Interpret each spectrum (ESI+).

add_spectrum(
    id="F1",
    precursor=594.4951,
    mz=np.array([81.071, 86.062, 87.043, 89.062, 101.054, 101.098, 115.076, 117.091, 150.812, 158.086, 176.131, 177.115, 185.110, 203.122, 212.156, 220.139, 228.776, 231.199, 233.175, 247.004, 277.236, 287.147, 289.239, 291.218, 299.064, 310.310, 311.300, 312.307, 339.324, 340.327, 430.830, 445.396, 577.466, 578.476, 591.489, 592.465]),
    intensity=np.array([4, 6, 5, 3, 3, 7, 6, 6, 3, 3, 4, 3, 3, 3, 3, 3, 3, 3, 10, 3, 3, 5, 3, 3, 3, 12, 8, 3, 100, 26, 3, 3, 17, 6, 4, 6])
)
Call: Likely formula C32H64O8 ([M+NH4]+, ion C32H68NO8+). Some main peaks are unassigned, so the spectrum may be mixed. Retention 519 s.

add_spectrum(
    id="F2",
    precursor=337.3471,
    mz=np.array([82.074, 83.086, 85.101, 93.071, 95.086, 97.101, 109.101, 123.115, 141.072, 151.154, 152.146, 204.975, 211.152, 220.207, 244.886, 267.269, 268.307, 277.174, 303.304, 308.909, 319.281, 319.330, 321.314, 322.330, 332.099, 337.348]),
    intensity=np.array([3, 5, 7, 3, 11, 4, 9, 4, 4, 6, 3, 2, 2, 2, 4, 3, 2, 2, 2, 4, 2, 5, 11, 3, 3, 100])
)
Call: A weak lead: FOH 23:2, C23H44O, [M+H]+. Retention 520 s.

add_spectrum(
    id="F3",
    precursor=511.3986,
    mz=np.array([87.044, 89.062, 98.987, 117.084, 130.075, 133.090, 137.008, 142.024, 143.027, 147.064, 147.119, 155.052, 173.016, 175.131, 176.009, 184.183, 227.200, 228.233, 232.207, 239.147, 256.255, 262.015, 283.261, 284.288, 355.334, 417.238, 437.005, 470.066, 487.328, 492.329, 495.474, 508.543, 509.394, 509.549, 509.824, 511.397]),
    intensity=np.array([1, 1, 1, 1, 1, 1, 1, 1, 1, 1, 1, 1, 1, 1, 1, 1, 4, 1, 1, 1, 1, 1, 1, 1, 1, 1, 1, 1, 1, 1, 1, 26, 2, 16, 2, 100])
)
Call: Ion formula probably C28H56NaO6+. A better scan would help confirm this. Retention 520 s.

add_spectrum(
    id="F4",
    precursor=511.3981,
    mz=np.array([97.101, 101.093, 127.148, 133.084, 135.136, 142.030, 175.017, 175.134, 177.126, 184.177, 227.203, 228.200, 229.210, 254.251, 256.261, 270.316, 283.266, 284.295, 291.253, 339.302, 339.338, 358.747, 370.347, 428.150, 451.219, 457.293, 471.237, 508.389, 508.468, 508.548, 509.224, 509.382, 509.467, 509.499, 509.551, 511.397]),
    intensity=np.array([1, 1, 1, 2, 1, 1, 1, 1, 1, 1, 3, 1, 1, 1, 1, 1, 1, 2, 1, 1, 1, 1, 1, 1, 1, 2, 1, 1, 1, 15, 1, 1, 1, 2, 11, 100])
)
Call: Ion formula probably C28H56NaO6+. A better scan would help confirm this. Retention 521 s.

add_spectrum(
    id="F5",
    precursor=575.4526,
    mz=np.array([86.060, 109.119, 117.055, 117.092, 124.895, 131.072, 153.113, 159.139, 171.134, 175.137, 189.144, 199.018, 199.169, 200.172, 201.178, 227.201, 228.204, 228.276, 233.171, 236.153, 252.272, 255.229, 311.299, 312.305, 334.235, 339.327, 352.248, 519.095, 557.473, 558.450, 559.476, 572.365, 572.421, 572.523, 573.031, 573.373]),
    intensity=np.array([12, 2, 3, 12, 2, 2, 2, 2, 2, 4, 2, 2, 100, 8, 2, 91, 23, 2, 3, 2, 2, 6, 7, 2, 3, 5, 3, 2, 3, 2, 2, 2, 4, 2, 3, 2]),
    label=["", "", "", "C6H13O2+", "", "", "", "", "", "", "", "", "C12H23O2+", "", "", "C14H27O2+", "", "", "", "", "", "", "", "", "", "", "", "", "", "", "", "", "", "", "", ""]
)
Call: Ion formula probably C32H63O8+. A better scan would help confirm this. (p = 0.80). Retention 521 s.
Chance of each structure for C32H62O8 [M+H]+: CCCCCCCCCCCC(=O)OCCOCCOCCOCCOCCOC(=O)CCCCCCCCC: 0.10 | not listed: 0.90

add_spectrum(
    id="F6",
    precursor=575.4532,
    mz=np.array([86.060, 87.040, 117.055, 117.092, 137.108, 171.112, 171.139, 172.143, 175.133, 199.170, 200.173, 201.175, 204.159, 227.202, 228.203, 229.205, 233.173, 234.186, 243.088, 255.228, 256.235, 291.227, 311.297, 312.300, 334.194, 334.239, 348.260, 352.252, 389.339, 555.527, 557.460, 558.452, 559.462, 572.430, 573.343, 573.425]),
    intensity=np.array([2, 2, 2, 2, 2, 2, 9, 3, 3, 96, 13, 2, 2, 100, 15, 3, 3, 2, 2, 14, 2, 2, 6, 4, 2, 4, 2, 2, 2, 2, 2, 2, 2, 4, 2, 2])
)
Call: Ion formula probably C32H63O8+. A better scan would help confirm this. Retention 522 s.

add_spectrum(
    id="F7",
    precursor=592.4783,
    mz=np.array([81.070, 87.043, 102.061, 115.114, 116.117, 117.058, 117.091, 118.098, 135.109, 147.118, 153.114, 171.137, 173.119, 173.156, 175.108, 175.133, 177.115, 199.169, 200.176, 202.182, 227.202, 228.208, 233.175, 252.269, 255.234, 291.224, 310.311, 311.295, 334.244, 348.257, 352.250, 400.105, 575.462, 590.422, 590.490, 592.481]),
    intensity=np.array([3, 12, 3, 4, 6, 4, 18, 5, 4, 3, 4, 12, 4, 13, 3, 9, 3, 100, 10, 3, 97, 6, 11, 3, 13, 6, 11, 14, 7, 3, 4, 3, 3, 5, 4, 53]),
    label=["", "C4H7O2+", "", "", "", "", "C6H13O2+", "", "", "", "", "C10H19O2+", "", "", "", "C9H19O3+", "", "C12H23O2+", "", "", "", "", "C12H25O4+", "", "", "", "C20H40NO+", "C20H39O2+", "", "", "", "", "", "", "", "C32H66NO8+ (precursor)"]
)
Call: Ion formula probably C32H66NO8+. Another ion of the same compound would help confirm this. (p = 0.70). Retention 522 s.

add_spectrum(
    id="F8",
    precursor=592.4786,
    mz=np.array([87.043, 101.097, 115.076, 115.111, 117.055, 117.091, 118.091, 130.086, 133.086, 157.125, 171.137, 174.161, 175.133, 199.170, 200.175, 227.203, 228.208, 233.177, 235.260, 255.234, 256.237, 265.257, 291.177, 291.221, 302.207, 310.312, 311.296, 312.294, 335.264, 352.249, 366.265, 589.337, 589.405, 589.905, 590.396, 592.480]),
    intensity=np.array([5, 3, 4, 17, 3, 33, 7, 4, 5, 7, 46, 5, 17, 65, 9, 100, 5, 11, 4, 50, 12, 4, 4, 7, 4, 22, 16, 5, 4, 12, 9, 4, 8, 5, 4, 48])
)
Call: Ion formula probably C32H66NO8+. Another ion of the same compound would help confirm this. Retention 523 s.

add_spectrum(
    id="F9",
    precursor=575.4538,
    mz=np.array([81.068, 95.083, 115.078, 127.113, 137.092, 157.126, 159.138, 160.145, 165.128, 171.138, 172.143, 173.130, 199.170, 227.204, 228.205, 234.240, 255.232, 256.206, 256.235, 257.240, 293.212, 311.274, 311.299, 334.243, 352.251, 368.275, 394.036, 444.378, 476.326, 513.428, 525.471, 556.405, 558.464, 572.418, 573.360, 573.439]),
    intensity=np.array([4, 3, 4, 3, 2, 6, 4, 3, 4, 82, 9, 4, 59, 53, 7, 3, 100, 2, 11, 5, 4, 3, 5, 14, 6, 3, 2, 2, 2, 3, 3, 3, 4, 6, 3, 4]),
    label=["", "", "", "", "", "", "", "", "", "C10H19O2+", "", "", "C12H23O2+", "", "", "", "C16H31O2+", "", "", "", "", "", "", "", "", "", "", "", "", "", "", "", "", "", "", ""]
)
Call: Ion formula probably C32H63O8+. A better scan would help confirm this. (p = 0.79). Retention 524 s.

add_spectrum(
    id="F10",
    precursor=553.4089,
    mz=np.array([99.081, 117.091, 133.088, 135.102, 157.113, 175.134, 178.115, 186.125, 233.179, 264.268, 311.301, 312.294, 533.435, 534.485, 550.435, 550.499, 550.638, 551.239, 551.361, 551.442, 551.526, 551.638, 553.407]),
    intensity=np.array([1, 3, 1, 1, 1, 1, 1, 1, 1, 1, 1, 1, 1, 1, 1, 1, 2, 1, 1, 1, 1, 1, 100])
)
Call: Ion formula probably C30H58NaO7+. A better scan would help confirm this. Retention 525 s.

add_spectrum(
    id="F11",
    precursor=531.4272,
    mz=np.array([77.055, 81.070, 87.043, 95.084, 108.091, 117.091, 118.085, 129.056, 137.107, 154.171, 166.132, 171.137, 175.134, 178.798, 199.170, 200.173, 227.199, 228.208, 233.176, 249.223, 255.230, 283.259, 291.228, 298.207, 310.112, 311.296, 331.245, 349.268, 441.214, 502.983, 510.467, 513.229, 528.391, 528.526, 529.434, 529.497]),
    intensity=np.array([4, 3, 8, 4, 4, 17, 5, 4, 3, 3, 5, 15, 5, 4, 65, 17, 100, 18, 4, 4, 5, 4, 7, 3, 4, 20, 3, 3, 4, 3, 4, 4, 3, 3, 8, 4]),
    label=["", "", "C4H7O2+", "", "", "C6H13O2+", "", "", "", "", "", "", "C9H19O3+", "", "C12H23O2+", "", "C14H27O2+", "", "", "", "C16H31O2+", "", "", "", "", "", "", "", "", "", "", "", "", "", "", ""]
)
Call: Ion formula probably C30H59O7+. A better scan would help confirm this. (p = 0.89). Retention 525 s.

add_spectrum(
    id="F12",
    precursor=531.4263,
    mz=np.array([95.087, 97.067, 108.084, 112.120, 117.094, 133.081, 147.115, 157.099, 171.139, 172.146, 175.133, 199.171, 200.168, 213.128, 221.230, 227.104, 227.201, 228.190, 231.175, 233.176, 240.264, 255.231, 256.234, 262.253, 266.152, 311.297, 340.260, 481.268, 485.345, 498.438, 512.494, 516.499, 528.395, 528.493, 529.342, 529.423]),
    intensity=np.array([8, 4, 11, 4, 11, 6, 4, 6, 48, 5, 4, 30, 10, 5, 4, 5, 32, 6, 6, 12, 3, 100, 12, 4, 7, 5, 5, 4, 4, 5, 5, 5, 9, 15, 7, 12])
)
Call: Ion formula probably C30H59O7+. Retention 527 s.

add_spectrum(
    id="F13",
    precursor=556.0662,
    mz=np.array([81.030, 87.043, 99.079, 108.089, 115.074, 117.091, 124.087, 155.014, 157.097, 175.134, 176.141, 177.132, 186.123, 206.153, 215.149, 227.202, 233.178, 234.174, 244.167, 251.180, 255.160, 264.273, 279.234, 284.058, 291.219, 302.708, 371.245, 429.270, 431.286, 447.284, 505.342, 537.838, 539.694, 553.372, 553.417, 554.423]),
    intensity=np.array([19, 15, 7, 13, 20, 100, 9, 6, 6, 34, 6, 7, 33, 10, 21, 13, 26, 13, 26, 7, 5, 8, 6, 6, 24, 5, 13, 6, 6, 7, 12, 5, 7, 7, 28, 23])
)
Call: Small ions: 117.091 C6H13O2+, 87.043 C4H7O2+. No formula scored well. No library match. Retention 529 s.

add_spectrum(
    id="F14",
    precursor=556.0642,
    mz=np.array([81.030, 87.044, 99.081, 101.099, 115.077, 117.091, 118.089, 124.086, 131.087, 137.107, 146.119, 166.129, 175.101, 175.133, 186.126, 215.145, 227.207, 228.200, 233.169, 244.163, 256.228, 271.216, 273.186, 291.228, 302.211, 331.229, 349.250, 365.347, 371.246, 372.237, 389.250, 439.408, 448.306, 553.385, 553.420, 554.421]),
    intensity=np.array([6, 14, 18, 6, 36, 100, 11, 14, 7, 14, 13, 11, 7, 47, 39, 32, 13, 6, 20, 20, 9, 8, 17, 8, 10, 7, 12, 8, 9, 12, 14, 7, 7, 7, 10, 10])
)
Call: Small ions: 137.107 C8H13N2+, 124.086 C6H10N3+, 117.091 C6H13O2+, 99.081 C6H11O+, 87.044 C4H7O2+. No formula scored well. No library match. Retention 531 s.

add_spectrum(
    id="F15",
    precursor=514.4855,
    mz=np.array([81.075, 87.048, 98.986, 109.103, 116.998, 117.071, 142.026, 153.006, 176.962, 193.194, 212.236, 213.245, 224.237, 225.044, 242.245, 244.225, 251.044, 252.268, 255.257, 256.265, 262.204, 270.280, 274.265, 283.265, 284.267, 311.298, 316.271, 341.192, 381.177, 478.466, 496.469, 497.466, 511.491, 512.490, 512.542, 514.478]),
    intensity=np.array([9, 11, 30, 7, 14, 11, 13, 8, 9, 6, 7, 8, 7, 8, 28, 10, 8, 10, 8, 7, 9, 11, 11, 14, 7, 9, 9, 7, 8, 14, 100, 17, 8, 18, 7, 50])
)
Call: The ion is C31H64NO4+. A better scan would help confirm this. Retention 531 s.

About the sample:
Source: Homo sapiens
Mass spectrometer: maXis impact HD
Material: stool (fecal swab)
Extract: 90% ethanol-water
Method: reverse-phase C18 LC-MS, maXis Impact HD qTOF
Dataset: American Gut Phase 1 - Metabolomics
Accession: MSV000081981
